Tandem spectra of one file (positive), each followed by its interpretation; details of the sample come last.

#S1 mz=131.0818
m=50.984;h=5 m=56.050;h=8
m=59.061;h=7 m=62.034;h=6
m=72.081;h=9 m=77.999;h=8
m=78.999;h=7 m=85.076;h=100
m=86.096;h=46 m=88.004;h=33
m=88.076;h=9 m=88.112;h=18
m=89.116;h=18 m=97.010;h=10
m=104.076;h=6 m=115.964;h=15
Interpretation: Best ion formula, uncertain: C5H11N2O2+. tR 593 s.

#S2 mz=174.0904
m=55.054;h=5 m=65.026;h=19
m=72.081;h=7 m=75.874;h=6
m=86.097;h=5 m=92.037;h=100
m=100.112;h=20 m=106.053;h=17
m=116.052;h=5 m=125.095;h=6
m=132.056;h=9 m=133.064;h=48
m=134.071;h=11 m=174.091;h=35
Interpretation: Low-mass fragments fit 100.112 C6H14N+, 86.097 C5H12N+, 72.081 C4H10N+, 55.054 C4H7+. Formula: undetermined. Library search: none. tR 594 s.

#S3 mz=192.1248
m=68.050;h=14 [C4H6N+] m=83.060;h=8 [C4H7N2+]
m=103.054;h=8 m=105.070;h=15
m=108.056;h=10 [C5H6N3+] m=109.076;h=16 [C6H9N2+]
m=110.072;h=21 [C5H8N3+] m=111.079;h=9
m=112.087;h=12 [C5H10N3+] m=118.065;h=15
m=120.081;h=35 m=125.083;h=9 [C5H9N4+]
m=134.072;h=7 [C7H8N3+] m=146.097;h=100
m=149.083;h=12 [C7H9N4+] m=150.103;h=10 [C8H12N3+]
m=151.098;h=21 [C7H11N4+] m=192.125;h=25 [C9H14N5+ (precursor)]
Interpretation: Best ion formula, uncertain: C9H14N5+. A better scan would help confirm this. (p = 0.75). tR 595 s.

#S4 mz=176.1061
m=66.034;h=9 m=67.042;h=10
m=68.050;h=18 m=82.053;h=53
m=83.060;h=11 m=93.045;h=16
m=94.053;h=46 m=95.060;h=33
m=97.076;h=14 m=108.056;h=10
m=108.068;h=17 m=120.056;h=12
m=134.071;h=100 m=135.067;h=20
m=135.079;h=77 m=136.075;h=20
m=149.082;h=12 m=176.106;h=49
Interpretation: Best ion formula, uncertain: C11H14NO+. A better scan would help confirm this. tR 598 s.

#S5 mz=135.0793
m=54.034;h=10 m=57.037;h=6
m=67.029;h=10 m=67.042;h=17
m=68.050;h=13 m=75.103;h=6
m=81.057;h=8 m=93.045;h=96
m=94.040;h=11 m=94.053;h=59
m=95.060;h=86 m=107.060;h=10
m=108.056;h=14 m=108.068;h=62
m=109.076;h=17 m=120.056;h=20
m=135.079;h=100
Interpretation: Precursor loses HCN to 108.068. Low-mass fragments fit 107.060 C6H7N2+, 95.060 C5H7N2+, 93.045 C5H5N2+, 68.050 C4H6N+, 67.029 C3H3N2+. Formula: undetermined. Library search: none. tR 600 s.

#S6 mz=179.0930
m=56.013;h=7 [C2H2NO+] m=68.050;h=21 [C4H6N+]
m=69.045;h=8 [C3H5N2+] m=83.060;h=6 [C4H7N2+]
m=95.060;h=52 [C5H7N2+] m=96.056;h=9 [C4H6N3+]
m=97.040;h=10 [C4H5N2O+] m=97.076;h=10 [C5H9N2+]
m=110.071;h=15 [C5H8N3+] m=111.092;h=6 [C6H11N2+]
m=120.056;h=8 [C6H6N3+] m=121.076;h=6 [C7H9N2+]
m=124.087;h=7 [C6H10N3+] m=136.087;h=9 [C7H10N3+]
m=137.082;h=100 [C6H9N4+] m=138.066;h=7 [C6H8N3O+]
m=138.103;h=16 m=179.093;h=17 [C8H11N4O+ (precursor)]
Interpretation: Likely formula C8H10N4O ([M+H]+, ion C8H11N4O+). (p = 0.81). tR 600 s.

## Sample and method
Sample origin: Mus musculus
Mass spectrometer: Q Exactive
Study: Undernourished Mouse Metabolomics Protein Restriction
